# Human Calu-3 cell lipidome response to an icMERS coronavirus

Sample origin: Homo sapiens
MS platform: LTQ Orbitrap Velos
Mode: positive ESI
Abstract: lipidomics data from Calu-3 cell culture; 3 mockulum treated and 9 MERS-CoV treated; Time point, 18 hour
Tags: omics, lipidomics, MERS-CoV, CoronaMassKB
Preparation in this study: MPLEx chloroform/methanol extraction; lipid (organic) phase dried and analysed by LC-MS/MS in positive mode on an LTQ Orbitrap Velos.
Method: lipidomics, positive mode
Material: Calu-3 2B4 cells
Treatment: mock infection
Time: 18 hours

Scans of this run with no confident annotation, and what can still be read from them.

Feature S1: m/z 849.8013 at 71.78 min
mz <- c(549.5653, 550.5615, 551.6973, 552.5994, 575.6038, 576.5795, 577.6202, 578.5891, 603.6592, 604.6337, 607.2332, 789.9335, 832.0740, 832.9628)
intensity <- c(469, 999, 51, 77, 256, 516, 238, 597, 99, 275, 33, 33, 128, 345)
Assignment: Best ion formula, uncertain: C53H105N2O5+. This ion alone may not settle the call.

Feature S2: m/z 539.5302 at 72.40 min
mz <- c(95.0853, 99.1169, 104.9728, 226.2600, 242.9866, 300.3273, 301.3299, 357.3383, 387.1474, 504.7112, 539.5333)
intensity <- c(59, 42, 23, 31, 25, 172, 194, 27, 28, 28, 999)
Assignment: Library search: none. Formula: undetermined. By mass alone: 99.1169 C7H15+, 95.0853 C7H11+.

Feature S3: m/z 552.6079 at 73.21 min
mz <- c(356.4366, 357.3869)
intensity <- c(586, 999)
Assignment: The ion is C37H78NO+. A better scan would help confirm this.

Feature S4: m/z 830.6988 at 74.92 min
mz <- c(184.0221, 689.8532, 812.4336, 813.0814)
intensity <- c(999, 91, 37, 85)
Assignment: Best ion formula, uncertain: C48H97NO7P+. A better scan would help confirm this. Much of the strong signal is not assigned to this ion.

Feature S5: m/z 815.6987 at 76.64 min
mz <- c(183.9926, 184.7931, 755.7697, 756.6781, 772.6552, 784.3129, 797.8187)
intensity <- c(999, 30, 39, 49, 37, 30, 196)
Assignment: Best ion formula, uncertain: C47H96N2O6P+.
Fragment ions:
  183.9926 = C7H5O4P+•

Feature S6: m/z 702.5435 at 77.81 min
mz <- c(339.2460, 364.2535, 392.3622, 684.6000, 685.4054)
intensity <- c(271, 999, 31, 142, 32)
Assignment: Probably PE 34:0, C39H78NO8P, as [M+H-H2O]+.

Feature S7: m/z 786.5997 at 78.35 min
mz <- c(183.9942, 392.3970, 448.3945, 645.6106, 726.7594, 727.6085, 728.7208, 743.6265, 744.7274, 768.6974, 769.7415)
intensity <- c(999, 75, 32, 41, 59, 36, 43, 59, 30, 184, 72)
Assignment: Best ion formula, uncertain: C44H85NO8P+. Likely class: Glycerophospholipids.

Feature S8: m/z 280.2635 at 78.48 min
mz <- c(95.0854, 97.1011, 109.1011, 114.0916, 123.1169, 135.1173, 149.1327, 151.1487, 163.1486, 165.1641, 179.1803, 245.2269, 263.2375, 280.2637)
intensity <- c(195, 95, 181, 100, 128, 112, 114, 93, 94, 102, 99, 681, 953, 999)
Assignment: Probably FA 18:2 amide, C18H33NO, as [M+H]+.
Fragment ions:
  280.2637 = C18H34NO+ (precursor)
  263.2375 = C18H31O+ (NH3 lost)
  245.2269 = C18H29+ (H2O + NH3 lost)
  179.1803 = C13H23+
  165.1641 = C12H21+
  163.1486 = C12H19+
  151.1487 = C11H19+
  149.1327 = C11H17+
  135.1173 = C10H15+
  123.1169 = C9H15+
  114.0916 = C6H12NO+
  109.1011 = C8H13+
  97.1011 = C7H13+
  95.0854 = C7H11+

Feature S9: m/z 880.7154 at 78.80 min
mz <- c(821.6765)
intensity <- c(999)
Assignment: Likely formula C52H100NO8P ([M+H-H2O]+, ion C52H99NO7P+). Likely class: Glycerophospholipids.
Fragment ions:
  821.6765 = C50H94O6P+ (C2H5NO lost)

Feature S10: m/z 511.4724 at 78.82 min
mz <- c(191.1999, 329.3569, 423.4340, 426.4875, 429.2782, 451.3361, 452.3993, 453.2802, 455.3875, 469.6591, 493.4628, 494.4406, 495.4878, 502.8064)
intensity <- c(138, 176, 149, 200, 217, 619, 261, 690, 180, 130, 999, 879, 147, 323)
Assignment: Best ion formula, uncertain: C32H63O4+.

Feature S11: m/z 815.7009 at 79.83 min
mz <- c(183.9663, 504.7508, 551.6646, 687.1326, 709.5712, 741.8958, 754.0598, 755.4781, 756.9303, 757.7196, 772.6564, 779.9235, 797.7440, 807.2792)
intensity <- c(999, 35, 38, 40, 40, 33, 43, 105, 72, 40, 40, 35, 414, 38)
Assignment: Best ion formula, uncertain: C47H96N2O6P+.

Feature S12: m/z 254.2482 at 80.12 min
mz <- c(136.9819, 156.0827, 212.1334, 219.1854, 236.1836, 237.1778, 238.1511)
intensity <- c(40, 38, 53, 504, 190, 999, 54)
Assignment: The ion is C16H32NO+. A better scan would help confirm this. Much of the strong signal is not assigned to this ion.

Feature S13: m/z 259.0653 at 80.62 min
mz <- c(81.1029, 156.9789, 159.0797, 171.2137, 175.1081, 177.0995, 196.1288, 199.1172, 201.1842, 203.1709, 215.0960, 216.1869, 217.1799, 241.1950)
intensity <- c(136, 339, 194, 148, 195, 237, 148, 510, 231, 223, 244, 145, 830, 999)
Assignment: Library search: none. Formula: undetermined.

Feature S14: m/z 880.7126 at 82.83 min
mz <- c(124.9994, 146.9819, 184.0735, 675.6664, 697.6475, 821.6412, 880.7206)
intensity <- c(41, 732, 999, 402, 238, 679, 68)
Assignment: Best ion formula, uncertain: C50H100NNaO7P+. Likely class: Glycerophospholipids.
Fragment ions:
  880.7206 = C50H100NNaO7P+ (precursor)
  821.6412 = C47H91NaO7P+ (C3H9N lost)
  675.6664 = C45H87O3+
  146.9819 = C2H5NaO4P+

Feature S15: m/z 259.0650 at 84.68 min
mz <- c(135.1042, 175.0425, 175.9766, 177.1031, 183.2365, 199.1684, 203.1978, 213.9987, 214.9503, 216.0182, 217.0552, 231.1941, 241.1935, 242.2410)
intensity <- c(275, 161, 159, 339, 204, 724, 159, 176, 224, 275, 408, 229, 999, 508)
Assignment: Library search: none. Formula: undetermined. Losses from the precursor: C2H2O to 217.0552.

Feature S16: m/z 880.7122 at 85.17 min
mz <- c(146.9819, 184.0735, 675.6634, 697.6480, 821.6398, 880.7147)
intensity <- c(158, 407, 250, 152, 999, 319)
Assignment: Probably PC O-42:1, C50H100NO7P, as [M+Na]+.
Fragment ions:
  880.7147 = C50H100NNaO7P+ (precursor)
  821.6398 = C47H91NaO7P+ (C3H9N lost)
  146.9819 = C2H5NaO4P+

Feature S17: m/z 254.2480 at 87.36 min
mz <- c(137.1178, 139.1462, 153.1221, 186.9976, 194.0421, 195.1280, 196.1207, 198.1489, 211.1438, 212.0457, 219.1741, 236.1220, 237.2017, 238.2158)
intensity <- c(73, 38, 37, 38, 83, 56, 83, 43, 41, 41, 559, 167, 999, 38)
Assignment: The ion is C16H32NO+. A better scan would help confirm this. Much of the strong signal is not assigned to this ion.
